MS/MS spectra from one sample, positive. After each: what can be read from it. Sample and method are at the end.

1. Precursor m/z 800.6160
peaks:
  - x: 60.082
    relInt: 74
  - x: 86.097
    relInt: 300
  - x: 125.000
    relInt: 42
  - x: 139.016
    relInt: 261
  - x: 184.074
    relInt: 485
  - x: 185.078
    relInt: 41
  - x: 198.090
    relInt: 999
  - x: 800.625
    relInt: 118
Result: Tentatively CCCCCCCCC=CCCCCCCCC(=O)OCC(COP(=O)(OC)OCC[N+](C)(C)C)OC(=O)CCCCCCCC=CCCCCCCCC or a related isomer (C45H87NO8P, [M]+). It comes off at 13.1 min.
Structure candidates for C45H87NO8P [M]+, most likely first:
CCCCCCCCC=CCCCCCCCC(=O)OCC(COP(=O)(OC)OCC[N+](C)(C)C)OC(=O)CCCCCCCC=CCCCCCCCC, p=59%
not listed, p=41%
Peaks:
800.625 = C45H87NO8P+ (precursor)
198.090 = C6H17NO4P+
184.074 = C5H15NO4P+
139.016 = C3H8O4P+
125.000 = C2H6O4P+
86.097 = C5H12N+
60.082 = C3H10N+

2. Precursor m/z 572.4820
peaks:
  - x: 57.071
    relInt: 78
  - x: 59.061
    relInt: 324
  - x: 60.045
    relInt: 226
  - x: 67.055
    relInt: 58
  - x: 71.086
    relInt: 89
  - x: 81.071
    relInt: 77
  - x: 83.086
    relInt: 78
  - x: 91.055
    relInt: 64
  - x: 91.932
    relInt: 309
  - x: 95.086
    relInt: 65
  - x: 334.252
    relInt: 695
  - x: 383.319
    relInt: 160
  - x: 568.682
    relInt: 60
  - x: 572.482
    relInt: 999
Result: Best ion formula, uncertain: C35H67KNO2+. This ion alone may not settle the call. It comes off at 13.5 min.
Peaks:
572.482 = C35H67KNO2+ (precursor)
334.252 = C19H37KNO+
95.086 = C7H11+
91.055 = C7H7+
83.086 = C6H11+
81.071 = C6H9+
71.086 = C5H11+
67.055 = C5H7+
60.045 = C2H6NO+
57.071 = C4H9+

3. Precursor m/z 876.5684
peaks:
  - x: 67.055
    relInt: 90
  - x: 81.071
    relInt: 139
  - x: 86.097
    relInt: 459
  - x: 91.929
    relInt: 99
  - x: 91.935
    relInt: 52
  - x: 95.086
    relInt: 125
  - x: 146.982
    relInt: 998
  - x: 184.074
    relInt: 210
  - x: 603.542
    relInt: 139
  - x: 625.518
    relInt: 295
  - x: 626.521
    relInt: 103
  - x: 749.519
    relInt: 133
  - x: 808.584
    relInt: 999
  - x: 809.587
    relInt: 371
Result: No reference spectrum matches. No confident formula. Small ions: 95.086 C7H11+, 86.097 C5H12N+, 81.071 C6H9+, 67.055 C5H7+. It comes off at 13.2 min.

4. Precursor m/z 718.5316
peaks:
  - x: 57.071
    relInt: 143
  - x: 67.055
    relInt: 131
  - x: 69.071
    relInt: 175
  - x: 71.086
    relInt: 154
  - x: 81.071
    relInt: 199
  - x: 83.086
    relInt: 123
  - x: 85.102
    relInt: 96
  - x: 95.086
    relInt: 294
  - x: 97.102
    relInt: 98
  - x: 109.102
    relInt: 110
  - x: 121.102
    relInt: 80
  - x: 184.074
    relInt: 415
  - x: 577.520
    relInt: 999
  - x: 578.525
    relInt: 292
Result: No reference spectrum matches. No confident formula. Small ions: 121.102 C9H13+, 109.102 C8H13+, 97.102 C7H13+, 95.086 C7H11+, 85.102 C6H13+, 83.086 C6H11+, 81.071 C6H9+, 71.086 C5H11+, 69.071 C5H9+, 67.055 C5H7+, 57.071 C4H9+. It comes off at 13.0 min.

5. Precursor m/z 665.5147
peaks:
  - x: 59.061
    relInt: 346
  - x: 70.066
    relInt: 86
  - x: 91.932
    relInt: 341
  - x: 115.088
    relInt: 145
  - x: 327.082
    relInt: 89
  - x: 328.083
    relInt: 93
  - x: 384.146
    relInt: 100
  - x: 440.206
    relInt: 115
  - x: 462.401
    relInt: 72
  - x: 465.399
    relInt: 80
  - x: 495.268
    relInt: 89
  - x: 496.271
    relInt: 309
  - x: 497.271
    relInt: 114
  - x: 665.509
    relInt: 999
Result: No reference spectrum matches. No confident formula. Small ions: 115.088 C5H11N2O+, 70.066 C4H8N+, 59.061 C2H7N2+. Commonly read as 70.066 (proline immonium), though other structures fit. It comes off at 13.5 min.

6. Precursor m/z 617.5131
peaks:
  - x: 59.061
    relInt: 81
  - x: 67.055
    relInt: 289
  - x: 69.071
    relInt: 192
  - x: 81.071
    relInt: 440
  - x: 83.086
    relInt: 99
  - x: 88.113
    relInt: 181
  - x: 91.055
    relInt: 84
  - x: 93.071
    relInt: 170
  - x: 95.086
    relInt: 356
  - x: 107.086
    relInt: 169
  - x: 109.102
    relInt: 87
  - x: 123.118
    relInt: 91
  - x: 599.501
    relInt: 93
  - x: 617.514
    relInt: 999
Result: Best ion formula, uncertain: C39H69O5+. It comes off at 13.1 min.
Peaks:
617.514 = C39H69O5+ (precursor)
123.118 = C9H15+
109.102 = C8H13+
107.086 = C8H11+
95.086 = C7H11+
93.071 = C7H9+
91.055 = C7H7+
83.086 = C6H11+
81.071 = C6H9+
69.071 = C5H9+
67.055 = C5H7+

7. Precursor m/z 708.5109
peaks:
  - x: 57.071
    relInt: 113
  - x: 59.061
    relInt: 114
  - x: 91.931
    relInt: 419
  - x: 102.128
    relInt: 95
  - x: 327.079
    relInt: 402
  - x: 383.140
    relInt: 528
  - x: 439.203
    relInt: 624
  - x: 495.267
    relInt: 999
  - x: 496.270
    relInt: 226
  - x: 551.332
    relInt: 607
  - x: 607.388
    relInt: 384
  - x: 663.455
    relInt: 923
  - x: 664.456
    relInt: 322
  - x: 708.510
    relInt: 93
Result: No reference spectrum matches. No confident formula. Losses from the precursor: C2H7N to 663.455. Small ions: 102.128 C6H16N+, 59.061 C2H7N2+, 57.071 C4H9+. It comes off at 13.1 min.

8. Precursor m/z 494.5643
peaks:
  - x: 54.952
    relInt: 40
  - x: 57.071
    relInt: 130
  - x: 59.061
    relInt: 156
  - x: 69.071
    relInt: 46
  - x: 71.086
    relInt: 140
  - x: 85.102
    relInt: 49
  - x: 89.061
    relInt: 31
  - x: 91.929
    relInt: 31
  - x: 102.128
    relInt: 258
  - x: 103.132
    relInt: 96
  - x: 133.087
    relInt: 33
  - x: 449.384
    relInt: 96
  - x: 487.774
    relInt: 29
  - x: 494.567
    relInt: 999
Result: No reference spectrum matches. No confident formula. Small ions: 102.128 C6H16N+, 89.061 C4H9O2+, 85.102 C6H13+, 71.086 C5H11+, 69.071 C5H9+, 59.061 C2H7N2+, 57.071 C4H9+. It comes off at 13.2 min.

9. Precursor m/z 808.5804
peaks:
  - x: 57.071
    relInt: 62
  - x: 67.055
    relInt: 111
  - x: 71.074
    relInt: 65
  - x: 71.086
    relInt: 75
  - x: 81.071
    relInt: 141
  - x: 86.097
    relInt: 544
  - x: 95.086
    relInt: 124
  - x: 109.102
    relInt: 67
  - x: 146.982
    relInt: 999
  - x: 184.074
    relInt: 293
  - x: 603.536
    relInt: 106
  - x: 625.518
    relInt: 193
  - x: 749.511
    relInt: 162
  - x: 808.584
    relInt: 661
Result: Best ion formula, uncertain: C44H84NNaO8P+. It comes off at 13.1 min.
Peaks:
808.584 = C44H84NNaO8P+ (precursor)
749.511 = C41H75NaO8P+ (C3H9N lost)
146.982 = C2H5NaO4P+
109.102 = C8H13+
95.086 = C7H11+
86.097 = C5H12N+
81.071 = C6H9+
71.086 = C5H11+
67.055 = C5H7+
57.071 = C4H9+

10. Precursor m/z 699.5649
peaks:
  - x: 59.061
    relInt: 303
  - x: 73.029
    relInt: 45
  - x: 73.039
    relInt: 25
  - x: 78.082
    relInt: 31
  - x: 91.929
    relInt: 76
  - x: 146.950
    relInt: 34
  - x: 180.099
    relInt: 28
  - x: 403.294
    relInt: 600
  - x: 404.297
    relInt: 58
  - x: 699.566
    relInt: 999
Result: Tentatively CCCCCCCC=CC(CCCCCCC(=O)NC(CCCN)C(=O)O)OC(=O)CCCCCCCC=CCCCCCCCCC or a related isomer (C41H76N2O5, [M+Na]+). It comes off at 13.4 min.
Structure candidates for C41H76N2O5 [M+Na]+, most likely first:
CCCCCCCC=CC(CCCCCCC(=O)NC(CCCN)C(=O)O)OC(=O)CCCCCCCC=CCCCCCCCCC, p=33%
not listed, p=67%
Peaks:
699.566 = C41H76N2NaO5+ (precursor)
403.294 = C22H40N2NaO3+
73.039 = C2H5N2O+
73.029 = C3H5O2+
59.061 = C2H7N2+

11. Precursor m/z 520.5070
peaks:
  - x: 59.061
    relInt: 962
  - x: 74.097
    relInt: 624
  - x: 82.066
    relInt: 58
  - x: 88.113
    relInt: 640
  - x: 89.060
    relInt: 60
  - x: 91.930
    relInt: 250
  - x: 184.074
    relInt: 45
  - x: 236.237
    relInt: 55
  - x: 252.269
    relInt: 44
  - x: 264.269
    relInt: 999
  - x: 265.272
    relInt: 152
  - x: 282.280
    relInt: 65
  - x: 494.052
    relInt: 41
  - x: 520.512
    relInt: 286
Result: Ion formula C34H66NO2+; adduct and structure open. A better scan would help confirm this. It comes off at 13.0 min.
Peaks:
520.512 = C34H66NO2+ (precursor)
282.280 = C18H36NO+
264.269 = C18H34N+
252.269 = C17H34N+
236.237 = C16H30N+
88.113 = C5H14N+
82.066 = C5H8N+
74.097 = C4H12N+

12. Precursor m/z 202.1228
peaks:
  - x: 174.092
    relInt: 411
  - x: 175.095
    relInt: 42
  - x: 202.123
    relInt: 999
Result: [M+H]+ of C13H15NO; best candidate, uncertain: 6-ethoxy-2,4-dimethylquinoline, CCOc1ccc2nc(C)cc(C)c2c1. It comes off at 13.5 min.
Structure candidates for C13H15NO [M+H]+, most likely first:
6-ethoxy-2,4-dimethylquinoline, CCOc1ccc2nc(C)cc(C)c2c1, p=66%
not listed, p=34%
Peaks:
202.123 = C13H16NO+ (precursor)
174.092 = C11H12NO+ (C2H4 lost)

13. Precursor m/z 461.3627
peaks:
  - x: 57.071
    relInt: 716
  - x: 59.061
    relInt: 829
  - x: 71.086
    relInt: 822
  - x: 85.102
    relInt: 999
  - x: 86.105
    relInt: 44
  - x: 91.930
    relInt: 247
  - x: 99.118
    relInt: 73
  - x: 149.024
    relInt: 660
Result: Tentatively CC(C)CCCCCCCCOC(=O)c1ccccc1C(=O)OCCCCCCCC(C)C or a related isomer (C29H48O4, [M+H]+). It comes off at 13.3 min.
Structure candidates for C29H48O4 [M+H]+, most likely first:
CC(C)CCCCCCCCOC(=O)c1ccccc1C(=O)OCCCCCCCC(C)C, p=10%
1-O-decyl 2-O-undecyl benzene-1,2-dicarboxylate, CCCCCCCCCCCOC(=O)c1ccccc1C(=O)OCCCCCCCCCC, p=8%
CC(C)CCCCCCCCCCOC(=O)c1ccccc1C(=O)OCCCCCC(C)C, p=5%
1-O-decyl 2-O-(9-methyldecyl) benzene-1,2-dicarboxylate, CCCCCCCCCCOC(=O)c1ccccc1C(=O)OCCCCCCCCC(C)C, p=4%
2-O-(8-methylnonyl) 1-O-undecyl benzene-1,2-dicarboxylate, CCCCCCCCCCCOC(=O)c1ccccc1C(=O)OCCCCCCCC(C)C, p=3%
not listed, p=70%
Peaks:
149.024 = C8H5O3+
99.118 = C7H15+
85.102 = C6H13+
71.086 = C5H11+
57.071 = C4H9+

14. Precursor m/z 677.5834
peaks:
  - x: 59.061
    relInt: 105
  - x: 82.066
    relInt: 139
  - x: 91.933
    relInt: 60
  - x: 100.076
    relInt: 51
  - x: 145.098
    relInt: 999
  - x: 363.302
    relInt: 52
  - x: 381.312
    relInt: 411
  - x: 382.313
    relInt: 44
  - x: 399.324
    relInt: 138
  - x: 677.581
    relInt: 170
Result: Best ion formula, uncertain: C41H77N2O5+. This ion alone may not settle the call. It comes off at 13.4 min.
Peaks:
677.581 = C41H77N2O5+ (precursor)
399.324 = C22H43N2O4+
381.312 = C22H41N2O3+
363.302 = C22H39N2O2+
145.098 = C6H13N2O2+
100.076 = C5H10NO+
82.066 = C5H8N+
59.061 = C2H7N2+

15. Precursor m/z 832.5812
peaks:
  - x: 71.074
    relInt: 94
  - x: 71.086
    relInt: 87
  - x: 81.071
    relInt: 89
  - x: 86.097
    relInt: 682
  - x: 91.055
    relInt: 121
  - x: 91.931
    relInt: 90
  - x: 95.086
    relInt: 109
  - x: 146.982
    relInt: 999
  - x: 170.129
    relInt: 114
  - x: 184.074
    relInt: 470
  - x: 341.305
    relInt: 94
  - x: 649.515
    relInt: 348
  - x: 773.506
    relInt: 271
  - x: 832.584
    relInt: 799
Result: C46H84NNaO8P+; most likely C46H84NO8P as [M+Na]+. No structure assigned. It comes off at 13.1 min.
Peaks:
832.584 = C46H84NNaO8P+ (precursor)
341.305 = C21H41O3+
146.982 = C2H5NaO4P+
95.086 = C7H11+
91.055 = C7H7+
86.097 = C5H12N+
81.071 = C6H9+
71.086 = C5H11+

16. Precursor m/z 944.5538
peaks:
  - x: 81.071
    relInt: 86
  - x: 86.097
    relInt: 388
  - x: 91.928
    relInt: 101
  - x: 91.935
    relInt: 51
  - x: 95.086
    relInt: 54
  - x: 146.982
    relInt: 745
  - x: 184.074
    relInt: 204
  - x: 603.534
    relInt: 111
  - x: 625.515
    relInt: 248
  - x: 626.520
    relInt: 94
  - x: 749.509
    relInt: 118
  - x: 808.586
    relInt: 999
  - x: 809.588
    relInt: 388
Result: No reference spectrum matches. No confident formula. Small ions: 95.086 C7H11+, 86.097 C5H12N+, 81.071 C6H9+. It comes off at 13.1 min.

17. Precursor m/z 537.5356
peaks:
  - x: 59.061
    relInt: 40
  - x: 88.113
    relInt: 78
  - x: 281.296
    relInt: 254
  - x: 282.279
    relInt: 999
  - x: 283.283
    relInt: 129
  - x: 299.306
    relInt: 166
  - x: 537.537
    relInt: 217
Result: Tentatively N-[2-(hexadecanoylamino)ethyl]hexadecanamide, CCCCCCCCCCCCCCCC(=O)NCCNC(=O)CCCCCCCCCCCCCCC or a related isomer (C34H68N2O2, [M+H]+). It comes off at 13.2 min.
Structure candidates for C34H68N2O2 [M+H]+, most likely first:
N-[2-(hexadecanoylamino)ethyl]hexadecanamide, CCCCCCCCCCCCCCCC(=O)NCCNC(=O)CCCCCCCCCCCCCCC, p=68%
not listed, p=32%
Peaks:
537.537 = C34H69N2O2+ (precursor)
299.306 = C18H39N2O+
282.279 = C18H36NO+
281.296 = C18H37N2+
88.113 = C5H14N+
59.061 = C2H7N2+

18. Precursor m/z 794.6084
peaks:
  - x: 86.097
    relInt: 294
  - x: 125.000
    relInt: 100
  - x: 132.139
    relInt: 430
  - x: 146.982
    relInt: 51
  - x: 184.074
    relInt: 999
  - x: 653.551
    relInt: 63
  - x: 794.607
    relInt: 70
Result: C46H85NO7P+; most likely C46H84NO7P as [M+H]+. No structure assigned. It comes off at 13.1 min.
Peaks:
794.607 = C46H85NO7P+ (precursor)
184.074 = C5H15NO4P+
132.139 = C7H18NO+
125.000 = C2H6O4P+
86.097 = C5H12N+

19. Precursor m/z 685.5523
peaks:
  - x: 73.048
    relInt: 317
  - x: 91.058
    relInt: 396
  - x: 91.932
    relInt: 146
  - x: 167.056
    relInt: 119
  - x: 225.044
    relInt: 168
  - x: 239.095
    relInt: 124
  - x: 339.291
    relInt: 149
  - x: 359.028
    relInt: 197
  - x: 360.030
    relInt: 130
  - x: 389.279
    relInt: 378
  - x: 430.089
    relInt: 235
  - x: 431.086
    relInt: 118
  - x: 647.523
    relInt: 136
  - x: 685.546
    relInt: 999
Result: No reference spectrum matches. No confident formula. It comes off at 13.3 min.

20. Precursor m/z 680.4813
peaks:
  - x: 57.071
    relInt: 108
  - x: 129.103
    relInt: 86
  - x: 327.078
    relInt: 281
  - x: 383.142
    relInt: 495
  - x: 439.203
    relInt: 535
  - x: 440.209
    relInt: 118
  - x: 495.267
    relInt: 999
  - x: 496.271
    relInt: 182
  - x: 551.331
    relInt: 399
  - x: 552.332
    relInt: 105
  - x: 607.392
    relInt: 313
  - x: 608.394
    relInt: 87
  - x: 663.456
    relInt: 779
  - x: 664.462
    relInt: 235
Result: Likely Tris(2,4-di-tert-butylphenyl)phosphate, CC(C)(C)c1ccc(OP(=O)(Oc2ccc(C(C)(C)C)cc2C(C)(C)C)Oc2ccc(C(C)(C)C)cc2C(C)(C)C)c(C(C)(C)C)c1 (C42H63O4P, [M+NH4]+). It comes off at 13.2 min.
Structure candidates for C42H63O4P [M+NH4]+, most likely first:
Tris(2,4-di-tert-butylphenyl)phosphate, CC(C)(C)c1ccc(OP(=O)(Oc2ccc(C(C)(C)C)cc2C(C)(C)C)Oc2ccc(C(C)(C)C)cc2C(C)(C)C)c(C(C)(C)C)c1, p=85%
not listed, p=15%
Peaks:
663.456 = C42H64O4P+ (NH3 lost)
607.392 = C38H56O4P+ (C4H11N lost)
551.331 = C34H48O4P+ (C8H19N lost)
495.267 = C30H40O4P+ (C12H27N lost)
439.203 = C26H32O4P+
383.142 = C22H24O4P+
327.078 = C18H16O4P+
57.071 = C4H9+ from *C(C)(C)C

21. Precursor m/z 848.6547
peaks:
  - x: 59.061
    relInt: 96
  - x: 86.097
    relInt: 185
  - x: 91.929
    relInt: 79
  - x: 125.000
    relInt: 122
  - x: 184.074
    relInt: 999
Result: C50H91NO7P+; most likely C50H90NO7P as [M+H]+. No structure assigned. It comes off at 13.4 min.
Peaks:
184.074 = C5H15NO4P+
125.000 = C2H6O4P+
86.097 = C5H12N+

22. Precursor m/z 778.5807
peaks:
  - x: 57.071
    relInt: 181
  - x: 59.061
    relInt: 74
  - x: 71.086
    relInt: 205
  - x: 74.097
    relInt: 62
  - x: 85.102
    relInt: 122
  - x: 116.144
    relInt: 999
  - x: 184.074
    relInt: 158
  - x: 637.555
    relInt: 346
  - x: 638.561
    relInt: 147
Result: Best ion formula, uncertain: C45H81NO7P+. It comes off at 13.3 min.
Peaks:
184.074 = C5H15NO4P+
116.144 = C7H18N+
85.102 = C6H13+
74.097 = C4H12N+
71.086 = C5H11+
57.071 = C4H9+

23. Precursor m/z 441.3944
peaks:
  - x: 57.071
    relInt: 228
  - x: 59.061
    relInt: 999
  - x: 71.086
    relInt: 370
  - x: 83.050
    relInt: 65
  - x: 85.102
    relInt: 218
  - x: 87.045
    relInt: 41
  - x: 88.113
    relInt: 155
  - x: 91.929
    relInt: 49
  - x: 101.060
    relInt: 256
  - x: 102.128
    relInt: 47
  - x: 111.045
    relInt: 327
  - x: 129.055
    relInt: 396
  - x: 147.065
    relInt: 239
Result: C27H53O4+; most likely C27H52O4 as [M+H]+. No structure assigned. It comes off at 13.5 min.
Structure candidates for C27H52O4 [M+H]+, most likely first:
CCCCCCCCCCCCCOC(=O)CCCCC(=O)OCCCCCCCC (in silico), p=14%
not listed, p=86%
Peaks:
147.065 = C6H11O4+
129.055 = C6H9O3+
111.045 = C6H7O2+
101.060 = C5H9O2+
87.045 = C4H7O2+
85.102 = C6H13+
83.050 = C5H7O+
71.086 = C5H11+
57.071 = C4H9+

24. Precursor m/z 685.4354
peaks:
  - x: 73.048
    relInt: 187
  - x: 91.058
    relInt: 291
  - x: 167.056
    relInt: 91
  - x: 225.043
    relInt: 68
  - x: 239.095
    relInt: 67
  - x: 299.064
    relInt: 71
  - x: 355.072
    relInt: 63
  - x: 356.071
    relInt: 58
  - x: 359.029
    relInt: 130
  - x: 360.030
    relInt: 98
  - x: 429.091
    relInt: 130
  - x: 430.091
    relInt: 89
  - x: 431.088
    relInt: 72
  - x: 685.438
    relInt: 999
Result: Reads as siloxane background ion. It comes off at 13.1 min.

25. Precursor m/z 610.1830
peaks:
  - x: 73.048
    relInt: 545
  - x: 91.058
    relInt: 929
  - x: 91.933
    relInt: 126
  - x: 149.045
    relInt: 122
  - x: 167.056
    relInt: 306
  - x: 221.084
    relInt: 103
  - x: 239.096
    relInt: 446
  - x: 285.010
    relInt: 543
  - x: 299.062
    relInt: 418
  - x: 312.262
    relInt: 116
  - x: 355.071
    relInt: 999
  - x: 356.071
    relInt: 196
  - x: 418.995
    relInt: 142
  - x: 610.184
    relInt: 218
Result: Reads as siloxane background ion. It comes off at 13.0 min.

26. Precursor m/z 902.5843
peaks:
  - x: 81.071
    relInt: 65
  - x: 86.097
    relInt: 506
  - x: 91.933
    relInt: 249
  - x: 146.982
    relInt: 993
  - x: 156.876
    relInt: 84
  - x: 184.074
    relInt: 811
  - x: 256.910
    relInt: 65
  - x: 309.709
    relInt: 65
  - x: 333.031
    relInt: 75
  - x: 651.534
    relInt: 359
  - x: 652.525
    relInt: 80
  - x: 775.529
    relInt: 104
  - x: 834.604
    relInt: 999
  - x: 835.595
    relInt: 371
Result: Best ion formula, uncertain: C49H86NNaO10P+. This ion alone may not settle the call. It comes off at 13.3 min.
Peaks:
146.982 = C2H5NaO4P+
86.097 = C5H12N+
81.071 = C6H9+

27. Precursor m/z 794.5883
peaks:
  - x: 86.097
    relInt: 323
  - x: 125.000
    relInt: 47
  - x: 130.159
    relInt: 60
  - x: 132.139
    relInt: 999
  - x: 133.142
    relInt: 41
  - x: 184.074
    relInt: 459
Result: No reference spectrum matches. No confident formula. Small ions: 132.139 C7H18NO+, 130.159 C8H20N+, 86.097 C5H12N+. It comes off at 13.1 min.

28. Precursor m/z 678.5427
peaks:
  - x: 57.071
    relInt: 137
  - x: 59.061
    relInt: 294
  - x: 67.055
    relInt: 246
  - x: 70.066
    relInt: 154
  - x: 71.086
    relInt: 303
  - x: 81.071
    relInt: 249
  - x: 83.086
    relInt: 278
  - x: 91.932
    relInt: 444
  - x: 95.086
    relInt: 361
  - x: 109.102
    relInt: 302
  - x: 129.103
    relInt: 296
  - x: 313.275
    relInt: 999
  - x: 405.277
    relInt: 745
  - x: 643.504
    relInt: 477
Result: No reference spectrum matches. No confident formula. Small ions: 109.102 C8H13+, 95.086 C7H11+, 83.086 C6H11+, 81.071 C6H9+, 71.086 C5H11+, 70.066 C4H8N+, 67.055 C5H7+, 59.061 C2H7N2+, 57.071 C4H9+. Commonly read as 70.066 (proline immonium), though other structures fit. It comes off at 13.3 min.

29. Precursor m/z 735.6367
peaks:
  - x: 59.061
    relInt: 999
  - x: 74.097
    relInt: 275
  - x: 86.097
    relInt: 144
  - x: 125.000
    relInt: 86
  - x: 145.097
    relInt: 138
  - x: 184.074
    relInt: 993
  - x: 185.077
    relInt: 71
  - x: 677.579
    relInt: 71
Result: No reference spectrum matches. No confident formula. Small ions: 145.097 C6H13N2O2+, 86.097 C5H12N+, 74.097 C4H12N+, 59.061 C2H7N2+. It comes off at 13.3 min.

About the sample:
Organism: Homo sapiens
Mass spectrometer: Q-Exactive
Preparation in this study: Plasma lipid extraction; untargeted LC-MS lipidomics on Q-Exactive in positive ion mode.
Material: plasma
Method: positive mode LC-MS, Q-Exactive
Clinical group: early-stage lung cancer
Title: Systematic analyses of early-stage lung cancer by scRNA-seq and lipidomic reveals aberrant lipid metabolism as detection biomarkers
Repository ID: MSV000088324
